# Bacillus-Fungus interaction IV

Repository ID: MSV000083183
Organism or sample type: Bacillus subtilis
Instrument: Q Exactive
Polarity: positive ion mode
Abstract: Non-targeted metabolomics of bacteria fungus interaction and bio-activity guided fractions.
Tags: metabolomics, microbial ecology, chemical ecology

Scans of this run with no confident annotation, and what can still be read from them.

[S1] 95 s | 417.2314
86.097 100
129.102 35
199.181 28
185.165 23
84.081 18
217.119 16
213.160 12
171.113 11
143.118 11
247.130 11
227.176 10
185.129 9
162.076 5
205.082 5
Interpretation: Ion C18H33N4O7+, likely [M+H]+ of C18H32N4O7; structure open. This scan alone may not settle the call.
Peaks: 84.081: C5H10N+; 86.097: C5H12N+; 129.102: C6H13N2O+; 143.118: C7H15N2O+; 162.076: C6H12NO4+; 171.113: C8H15N2O2+; 185.129: C9H17N2O2+; 185.165: C10H21N2O+; 199.181: C11H23N2O+; 205.082: C7H13N2O5+; 213.160: C11H21N2O2+; 217.119: C9H17N2O4+; 227.176: C12H23N2O2+; 247.130: C10H19N2O5+

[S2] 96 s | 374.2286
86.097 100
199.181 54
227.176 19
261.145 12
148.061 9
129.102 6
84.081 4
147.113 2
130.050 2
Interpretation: Tentatively Ile-Ile-Glu, CCC(C)C(N)C(=O)NC(C(=O)NC(CCC(=O)O)C(=O)O)C(C)CC or a related isomer (C17H31N3O6, [M+H]+).
Ranked candidates for C17H31N3O6 [M+H]+: Ile-Ile-Glu, CCC(C)C(N)C(=O)NC(C(=O)NC(CCC(=O)O)C(=O)O)C(C)CC (17%); Leu-Leu-Glu, CC(C)CC(N)C(=O)NC(CC(C)C)C(=O)NC(CCC(=O)O)C(=O)O (10%); Ile-Leu-Glu, CCC(C)C(N)C(=O)NC(CC(C)C)C(=O)NC(CCC(=O)O)C(=O)O (7%); Leu-Ile-Glu, CCC(C)C(NC(=O)C(N)CC(C)C)C(=O)NC(CCC(=O)O)C(=O)O (5%); not listed (61%)
Peaks: 84.081: C5H10N+; 86.097: C5H12N+; 129.102: C6H13N2O+; 148.061: C5H10NO4+; 199.181: C11H23N2O+; 227.176: C12H23N2O2+; 261.145: C11H21N2O5+

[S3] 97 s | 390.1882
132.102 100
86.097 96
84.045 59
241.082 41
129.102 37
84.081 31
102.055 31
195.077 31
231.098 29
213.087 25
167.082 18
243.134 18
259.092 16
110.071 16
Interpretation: Tentatively Glu-Glu-Leu, CC(C)CC(NC(=O)C(CCC(=O)O)NC(=O)C(N)CCC(=O)O)C(=O)O or a related isomer (C16H27N3O8, [M+H]+). Class: Polypeptides.
Peaks: 84.045: C4H6NO+; 84.081: C5H10N+; 86.097: C5H12N+; 102.055: C4H8NO2+; 110.071: C5H8N3+; 129.102: C6H13N2O+; 132.102: C6H14NO2+; 167.082: C8H11N2O2+; 195.077: C9H11N2O3+; 213.087: C9H13N2O4+; 231.098: C9H15N2O5+; 241.082: C10H13N2O5+; 243.134: C11H19N2O4+; 259.092: C10H15N2O6+

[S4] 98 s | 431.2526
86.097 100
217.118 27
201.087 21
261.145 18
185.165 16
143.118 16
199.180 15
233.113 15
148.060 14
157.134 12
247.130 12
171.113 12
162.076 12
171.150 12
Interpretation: Ion C19H35N4O7+, likely [M+H]+ of C19H34N4O7; structure open. Class: Polypeptides. This scan alone may not settle the call.
Peaks: 86.097: C5H12N+; 143.118: C7H15N2O+; 148.060: C5H10NO4+; 157.134: C8H17N2O+; 162.076: C6H12NO4+; 171.113: C8H15N2O2+; 171.150: C9H19N2O+; 185.165: C10H21N2O+; 199.180: C11H23N2O+; 201.087: C8H13N2O4+; 217.118: C9H17N2O4+; 233.113: C9H17N2O5+; 247.130: C10H19N2O5+; 261.145: C11H21N2O5+

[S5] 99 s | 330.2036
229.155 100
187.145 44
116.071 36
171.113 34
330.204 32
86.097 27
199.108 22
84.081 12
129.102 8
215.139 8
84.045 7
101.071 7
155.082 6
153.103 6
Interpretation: Tentatively Thr-Pro-Ile, CCC(C)C(NC(=O)C1CCCN1C(=O)C(N)C(C)O)C(=O)O or a related isomer (C15H27N3O5, [M+H]+).
Ranked candidates for C15H27N3O5 [M+H]+: Thr-Pro-Ile, CCC(C)C(NC(=O)C1CCCN1C(=O)C(N)C(C)O)C(=O)O (42%); Thr-Pro-Leu, CC(C)CC(NC(=O)C1CCCN1C(=O)C(N)C(C)O)C(=O)O (17%); not listed (41%)
Peaks: 84.045: C4H6NO+; 84.081: C5H10N+; 86.097: C5H12N+; 101.071: C4H9N2O+; 116.071: C5H10NO2+; 129.102: C6H13N2O+; 153.103: C8H13N2O+; 155.082: C7H11N2O2+; 171.113: C8H15N2O2+; 187.145: C9H19N2O2+; 199.108: C9H15N2O3+; 215.139: C10H19N2O3+; 229.155: C11H21N2O3+; 330.204: C15H28N3O5+ (precursor)

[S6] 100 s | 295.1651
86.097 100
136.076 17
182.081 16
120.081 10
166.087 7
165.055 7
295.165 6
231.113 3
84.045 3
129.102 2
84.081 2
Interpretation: Tentatively H-Leu-Tyr-OH, CC(C)CC(N)C(=O)NC(Cc1ccc(O)cc1)C(=O)O or a related isomer (C15H22N2O4, [M+H]+). Class: Carboxylic acids and derivatives.
Ranked candidates for C15H22N2O4 [M+H]+: H-Leu-Tyr-OH, CC(C)CC(N)C(=O)NC(Cc1ccc(O)cc1)C(=O)O (56%); Ile-Tyr, CCC(C)C(N)C(=O)NC(Cc1ccc(O)cc1)C(=O)O (11%); not listed (33%)
Peaks: 86.097: C5H12N+; 120.081: C8H10N+; 136.076: C8H10NO+; 165.055: C9H9O3+; 166.087: C9H12NO2+; 182.081: C9H12NO3+; 295.165: C15H23N2O4+ (precursor)

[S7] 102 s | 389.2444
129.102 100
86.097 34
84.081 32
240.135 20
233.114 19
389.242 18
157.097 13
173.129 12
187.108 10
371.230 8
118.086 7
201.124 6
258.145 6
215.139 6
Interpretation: Candidate ion formulas, none certain: C22H33N2O4+ 0.76. Top candidate: [M+H]+ of C22H32N2O4. Assuming C22H33N2O4+: fragment formulas: 215.139 C10H19N2O3+, 201.124 C9H17N2O3+, 187.108 C8H15N2O3+, 173.129 C8H17N2O2+, 157.097 C7H13N2O2+, 129.102 C6H13N2O+, 118.086 C5H12NO2+, 86.097 C5H12N+, 84.081 C5H10N+. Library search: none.

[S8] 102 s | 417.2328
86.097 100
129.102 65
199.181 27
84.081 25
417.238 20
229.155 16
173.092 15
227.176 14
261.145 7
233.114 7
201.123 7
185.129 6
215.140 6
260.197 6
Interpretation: Ion C18H33N4O7+, likely [M+H]+ of C18H32N4O7; structure open.
Peaks: 84.081: C5H10N+; 86.097: C5H12N+; 129.102: C6H13N2O+; 173.092: C7H13N2O3+; 185.129: C9H17N2O2+; 199.181: C11H23N2O+; 201.123: C9H17N2O3+; 215.140: C10H19N2O3+; 227.176: C12H23N2O2+; 229.155: C11H21N2O3+; 233.114: C9H17N2O5+; 260.197: C12H26N3O3+; 261.145: C11H21N2O5+; 417.238: C18H33N4O7+ (precursor)

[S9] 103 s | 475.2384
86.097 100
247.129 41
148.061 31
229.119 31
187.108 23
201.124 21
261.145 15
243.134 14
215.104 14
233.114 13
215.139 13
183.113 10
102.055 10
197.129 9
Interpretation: Ion C20H35N4O9+, likely [M+H]+ of C20H34N4O9; structure open. Class: Polypeptides. This scan alone may not settle the call.
Peaks: 86.097: C5H12N+; 102.055: C4H8NO2+; 148.061: C5H10NO4+; 183.113: C9H15N2O2+; 187.108: C8H15N2O3+; 197.129: C10H17N2O2+; 201.124: C9H17N2O3+; 215.104: C9H15N2O4+; 215.139: C10H19N2O3+; 229.119: C10H17N2O4+; 233.114: C9H17N2O5+; 243.134: C11H19N2O4+; 247.129: C10H19N2O5+; 261.145: C11H21N2O5+

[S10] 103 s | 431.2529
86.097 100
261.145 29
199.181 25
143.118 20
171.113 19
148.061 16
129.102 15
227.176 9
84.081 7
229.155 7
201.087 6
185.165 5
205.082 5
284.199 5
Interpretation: Ion C19H35N4O7+, likely [M+H]+ of C19H34N4O7; structure open.
Peaks: 84.081: C5H10N+; 86.097: C5H12N+; 129.102: C6H13N2O+; 143.118: C7H15N2O+; 148.061: C5H10NO4+; 171.113: C8H15N2O2+; 185.165: C10H21N2O+; 199.181: C11H23N2O+; 201.087: C8H13N2O4+; 205.082: C7H13N2O5+; 227.176: C12H23N2O2+; 229.155: C11H21N2O3+; 261.145: C11H21N2O5+

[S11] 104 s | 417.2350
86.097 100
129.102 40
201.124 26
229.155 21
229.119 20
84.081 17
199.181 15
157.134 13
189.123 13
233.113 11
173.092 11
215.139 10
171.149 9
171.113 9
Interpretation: Ion C18H33N4O7+, likely [M+H]+ of C18H32N4O7; structure open.
Peaks: 84.081: C5H10N+; 86.097: C5H12N+; 129.102: C6H13N2O+; 157.134: C8H17N2O+; 171.113: C8H15N2O2+; 171.149: C9H19N2O+; 173.092: C7H13N2O3+; 189.123: C8H17N2O3+; 199.181: C11H23N2O+; 201.124: C9H17N2O3+; 215.139: C10H19N2O3+; 229.119: C10H17N2O4+; 229.155: C11H21N2O3+; 233.113: C9H17N2O5+

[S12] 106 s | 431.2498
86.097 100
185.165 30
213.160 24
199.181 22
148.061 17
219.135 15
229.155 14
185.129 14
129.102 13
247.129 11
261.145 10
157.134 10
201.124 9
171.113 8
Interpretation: Ion C19H35N4O7+, likely [M+H]+ of C19H34N4O7; structure open. This scan alone may not settle the call.
Peaks: 86.097: C5H12N+; 129.102: C6H13N2O+; 148.061: C5H10NO4+; 157.134: C8H17N2O+; 171.113: C8H15N2O2+; 185.129: C9H17N2O2+; 185.165: C10H21N2O+; 199.181: C11H23N2O+; 201.124: C9H17N2O3+; 213.160: C11H21N2O2+; 219.135: C9H19N2O4+; 229.155: C11H21N2O3+; 247.129: C10H19N2O5+; 261.145: C11H21N2O5+

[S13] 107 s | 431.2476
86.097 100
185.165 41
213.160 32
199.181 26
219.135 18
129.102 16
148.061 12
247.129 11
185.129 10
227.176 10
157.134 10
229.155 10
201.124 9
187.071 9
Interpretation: Ion C19H35N4O7+, likely [M+H]+ of C19H34N4O7; structure open. This scan alone may not settle the call.
Peaks: 86.097: C5H12N+; 129.102: C6H13N2O+; 148.061: C5H10NO4+; 157.134: C8H17N2O+; 185.129: C9H17N2O2+; 185.165: C10H21N2O+; 187.071: C7H11N2O4+; 199.181: C11H23N2O+; 201.124: C9H17N2O3+; 213.160: C11H21N2O2+; 219.135: C9H19N2O4+; 227.176: C12H23N2O2+; 229.155: C11H21N2O3+; 247.129: C10H19N2O5+

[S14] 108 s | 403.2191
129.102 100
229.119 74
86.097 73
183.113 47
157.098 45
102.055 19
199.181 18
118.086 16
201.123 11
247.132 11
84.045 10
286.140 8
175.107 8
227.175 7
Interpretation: Best ion formula, uncertain: C17H31N4O7+.
Peaks: 84.045: C4H6NO+; 86.097: C5H12N+; 102.055: C4H8NO2+; 118.086: C5H12NO2+; 129.102: C6H13N2O+; 157.098: C7H13N2O2+; 175.107: C7H15N2O3+; 183.113: C9H15N2O2+; 199.181: C11H23N2O+; 201.123: C9H17N2O3+; 227.175: C12H23N2O2+; 229.119: C10H17N2O4+; 247.132: C15H19O3+; 286.140: C12H20N3O5+

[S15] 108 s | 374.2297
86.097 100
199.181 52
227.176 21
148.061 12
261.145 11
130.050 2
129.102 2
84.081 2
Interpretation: Tentatively Ile-Ile-Glu, CCC(C)C(N)C(=O)NC(C(=O)NC(CCC(=O)O)C(=O)O)C(C)CC or a related isomer (C17H31N3O6, [M+H]+).
Ranked candidates for C17H31N3O6 [M+H]+: Ile-Ile-Glu, CCC(C)C(N)C(=O)NC(C(=O)NC(CCC(=O)O)C(=O)O)C(C)CC (17%); Leu-Leu-Glu, CC(C)CC(N)C(=O)NC(CC(C)C)C(=O)NC(CCC(=O)O)C(=O)O (10%); Ile-Leu-Glu, CCC(C)C(N)C(=O)NC(CC(C)C)C(=O)NC(CCC(=O)O)C(=O)O (7%); Leu-Ile-Glu, CCC(C)C(NC(=O)C(N)CC(C)C)C(=O)NC(CCC(=O)O)C(=O)O (5%); not listed (61%)
Peaks: 86.097: C5H12N+; 148.061: C5H10NO4+; 199.181: C11H23N2O+; 227.176: C12H23N2O2+; 261.145: C11H21N2O5+

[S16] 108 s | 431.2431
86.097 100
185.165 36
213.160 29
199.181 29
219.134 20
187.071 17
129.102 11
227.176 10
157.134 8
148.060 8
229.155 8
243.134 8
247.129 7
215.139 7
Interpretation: Low-mass fragments fit 86.097 C5H12N+. Possible markers: 86.097 (leucine or isoleucine immonium). No formula scored well. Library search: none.

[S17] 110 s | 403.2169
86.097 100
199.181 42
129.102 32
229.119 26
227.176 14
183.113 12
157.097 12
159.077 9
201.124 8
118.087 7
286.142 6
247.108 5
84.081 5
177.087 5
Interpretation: Best ion formula, uncertain: C17H31N4O7+. This scan alone may not settle the call.
Peaks: 84.081: C5H10N+; 86.097: C5H12N+; 118.087: C5H12NO2+; 129.102: C6H13N2O+; 157.097: C7H13N2O2+; 159.077: C6H11N2O3+; 177.087: C6H13N2O4+; 183.113: C9H15N2O2+; 199.181: C11H23N2O+; 201.124: C9H17N2O3+; 227.176: C12H23N2O2+; 229.119: C10H17N2O4+

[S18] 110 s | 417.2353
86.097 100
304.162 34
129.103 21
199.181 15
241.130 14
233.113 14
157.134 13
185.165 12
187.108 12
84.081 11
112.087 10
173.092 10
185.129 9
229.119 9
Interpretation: Ion C18H33N4O7+, likely [M+H]+ of C18H32N4O7; structure open. This scan alone may not settle the call.
Ranked candidates for C18H32N4O7 [M+H]+: CC(C)CC(NC(=O)C(CO)NC(=O)C1CCCN1C(=O)C(N)C(C)O)C(=O)O (in silico) (5%); CCC(C)C(NC(=O)C(CO)NC(=O)C1CCCN1C(=O)C(N)C(C)O)C(=O)O (in silico) (5%); not listed (90%)
Peaks: 84.081: C5H10N+; 86.097: C5H12N+; 112.087: C5H10N3+; 129.103: C6H13N2O+; 157.134: C8H17N2O+; 173.092: C7H13N2O3+; 185.129: C9H17N2O2+; 185.165: C10H21N2O+; 187.108: C8H15N2O3+; 199.181: C11H23N2O+; 229.119: C10H17N2O4+; 233.113: C9H17N2O5+; 241.130: C10H17N4O3+

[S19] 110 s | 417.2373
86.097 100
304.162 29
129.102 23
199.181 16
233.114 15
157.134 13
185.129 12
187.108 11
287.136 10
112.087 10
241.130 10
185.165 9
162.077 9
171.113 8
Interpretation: Low-mass fragments fit 86.097 C5H12N+. Possible markers: 86.097 (leucine or isoleucine immonium). No formula scored well. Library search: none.

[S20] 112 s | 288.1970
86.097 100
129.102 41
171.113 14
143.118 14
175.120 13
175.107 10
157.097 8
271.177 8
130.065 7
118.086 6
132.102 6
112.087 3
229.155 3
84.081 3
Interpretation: Low-mass fragments fit 130.065 C9H8N+, 118.086 C5H12NO2+, 86.097 C5H12N+. Possible markers: 86.097 (leucine or isoleucine immonium). No formula scored well. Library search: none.

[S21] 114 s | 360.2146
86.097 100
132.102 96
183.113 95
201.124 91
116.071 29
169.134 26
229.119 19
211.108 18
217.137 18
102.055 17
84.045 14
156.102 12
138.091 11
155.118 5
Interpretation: Tentatively Glu-Val-Leu, CC(C)CC(NC(=O)C(NC(=O)C(N)CCC(=O)O)C(C)C)C(=O)O or a related isomer (C16H29N3O6, [M+H]+).
Ranked candidates for C16H29N3O6 [M+H]+: Glu-Val-Leu, CC(C)CC(NC(=O)C(NC(=O)C(N)CCC(=O)O)C(C)C)C(=O)O (36%); Glu-Val-Ile, CCC(C)C(NC(=O)C(NC(=O)C(N)CCC(=O)O)C(C)C)C(=O)O (5%); not listed (59%)
Peaks: 84.045: C4H6NO+; 86.097: C5H12N+; 102.055: C4H8NO2+; 116.071: C5H10NO2+; 132.102: C6H14NO2+; 138.091: C8H12NO+; 155.118: C8H15N2O+; 156.102: C8H14NO2+; 169.134: C9H17N2O+; 183.113: C9H15N2O2+; 201.124: C9H17N2O3+; 211.108: C10H15N2O3+; 229.119: C10H17N2O4+

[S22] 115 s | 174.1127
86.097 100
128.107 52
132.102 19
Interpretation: Tentatively N-acetyl-l-leucine, CC(=O)NC(CC(C)C)C(=O)O or a related isomer (C8H15NO3, [M+H]+). Class: Carboxylic acids and derivatives.
Ranked candidates for C8H15NO3 [M+H]+: N-acetyl-l-leucine, CC(=O)NC(CC(C)C)C(=O)O (63%); N-Acetyl-allo-isoleucine, CCC(C)C(NC(C)=O)C(=O)O (6%); N-acetyl-d-norleucine, CCCCC(NC(C)=O)C(=O)O (6%); not listed (25%)
Peaks: 86.097: C5H12N+ (loss of C3H4O3); 128.107: C7H14NO+ (loss of CH2O2); 132.102: C6H14NO2+ (loss of C2H2O)

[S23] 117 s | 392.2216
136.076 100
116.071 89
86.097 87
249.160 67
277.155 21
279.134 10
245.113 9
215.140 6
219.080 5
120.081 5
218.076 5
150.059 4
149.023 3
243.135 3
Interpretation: Ion C20H30N3O5+, likely [M+H]+ of C20H29N3O5; structure open. Class: Carboxylic acids and derivatives.
Ranked candidates for C20H29N3O5 [M+H]+: Leu-Tyr-Pro, CC(C)CC(N)C(=O)NC(Cc1ccc(O)cc1)C(=O)N1CCCC1C(=O)O (20%); Ile-Tyr-Pro, CCC(C)C(N)C(=O)NC(Cc1ccc(O)cc1)C(=O)N1CCCC1C(=O)O (11%); not listed (69%)
Peaks: 86.097: C5H12N+; 116.071: C5H10NO2+; 120.081: C8H10N+; 136.076: C8H10NO+; 215.140: C10H19N2O3+; 218.076: C7H12N3O5+; 245.113: C10H17N2O5+; 249.160: C14H21N2O2+; 277.155: C15H21N2O3+; 279.134: C14H19N2O4+

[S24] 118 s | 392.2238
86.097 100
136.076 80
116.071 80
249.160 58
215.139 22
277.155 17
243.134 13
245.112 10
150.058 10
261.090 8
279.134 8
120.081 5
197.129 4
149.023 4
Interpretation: Low-mass fragments fit 116.071 C5H10NO2+, 86.097 C5H12N+. Possible markers: 86.097 (leucine or isoleucine immonium). No formula scored well. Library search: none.

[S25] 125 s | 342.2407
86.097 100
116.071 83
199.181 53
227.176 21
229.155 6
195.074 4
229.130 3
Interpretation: Tentatively Ile-Ile-Pro, CCC(C)C(N)C(=O)NC(C(=O)N1CCCC1C(=O)O)C(C)CC or a related isomer (C17H31N3O4, [M+H]+). Class: Carboxylic acids and derivatives.
Ranked candidates for C17H31N3O4 [M+H]+: Ile-Ile-Pro, CCC(C)C(N)C(=O)NC(C(=O)N1CCCC1C(=O)O)C(C)CC (25%); Ile-Leu-Pro, CCC(C)C(N)C(=O)NC(CC(C)C)C(=O)N1CCCC1C(=O)O (8%); Leu-Ile-Pro, CCC(C)C(NC(=O)C(N)CC(C)C)C(=O)N1CCCC1C(=O)O (5%); Leu-Leu-Pro, CC(C)CC(N)C(=O)NC(CC(C)C)C(=O)N1CCCC1C(=O)O (5%); not listed (57%)
Peaks: 86.097: C5H12N+; 116.071: C5H10NO2+; 199.181: C11H23N2O+; 227.176: C12H23N2O2+; 229.155: C11H21N2O3+

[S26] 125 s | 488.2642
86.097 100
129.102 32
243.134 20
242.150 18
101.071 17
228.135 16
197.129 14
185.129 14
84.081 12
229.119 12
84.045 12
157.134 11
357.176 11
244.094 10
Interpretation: Low-mass fragments fit 101.071 C4H9N2O+, 86.097 C5H12N+, 84.081 C5H10N+, 84.045 C4H6NO+. Possible markers: 86.097 (leucine or isoleucine immonium). No formula scored well. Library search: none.

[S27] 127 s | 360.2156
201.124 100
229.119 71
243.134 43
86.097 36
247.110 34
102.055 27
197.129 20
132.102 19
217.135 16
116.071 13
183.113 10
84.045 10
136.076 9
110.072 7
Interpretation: Best ion formula, uncertain: C16H30N3O6+. This scan alone may not settle the call.
Peaks: 84.045: C4H6NO+; 86.097: C5H12N+; 102.055: C4H8NO2+; 110.072: C5H8N3+; 116.071: C5H10NO2+; 132.102: C6H14NO2+; 136.076: C8H10NO+; 183.113: C9H15N2O2+; 197.129: C10H17N2O2+; 201.124: C9H17N2O3+; 217.135: C13H17N2O+; 229.119: C10H17N2O4+; 243.134: C11H19N2O4+

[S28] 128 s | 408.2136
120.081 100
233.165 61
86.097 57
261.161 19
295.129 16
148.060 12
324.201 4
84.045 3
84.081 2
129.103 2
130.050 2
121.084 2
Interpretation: Ion C20H30N3O6+, likely [M+H]+ of C20H29N3O6; structure open. Class: Polypeptides.
Ranked candidates for C20H29N3O6 [M+H]+: Leu-Phe-Glu, CC(C)CC(N)C(=O)NC(Cc1ccccc1)C(=O)NC(CCC(=O)O)C(=O)O (28%); Ile-Phe-Glu, CCC(C)C(N)C(=O)NC(Cc1ccccc1)C(=O)NC(CCC(=O)O)C(=O)O (17%); not listed (55%)
Peaks: 86.097: C5H12N+; 120.081: C8H10N+; 148.060: C5H10NO4+; 233.165: C14H21N2O+; 261.161: C15H21N2O2+; 295.129: C14H19N2O5+

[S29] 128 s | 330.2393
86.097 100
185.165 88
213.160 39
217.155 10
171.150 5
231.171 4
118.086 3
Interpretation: Tentatively Ile-Val-Val, CCC(C)C(N)C(=O)NC(C(=O)NC(C(=O)O)C(C)C)C(C)C or a related isomer (C16H31N3O4, [M+H]+). Class: Polypeptides.
Ranked candidates for C16H31N3O4 [M+H]+: Ile-Val-Val, CCC(C)C(N)C(=O)NC(C(=O)NC(C(=O)O)C(C)C)C(C)C (22%); Leu-Val-Val, CC(C)CC(N)C(=O)NC(C(=O)NC(C(=O)O)C(C)C)C(C)C (19%); Val-Leu-Val, CC(C)CC(NC(=O)C(N)C(C)C)C(=O)NC(C(=O)O)C(C)C (3%); not listed (56%)
Peaks: 86.097: C5H12N+; 171.150: C9H19N2O+; 185.165: C10H21N2O+; 213.160: C11H21N2O2+; 217.155: C10H21N2O3+; 231.171: C11H23N2O3+ (loss of C5H9NO)
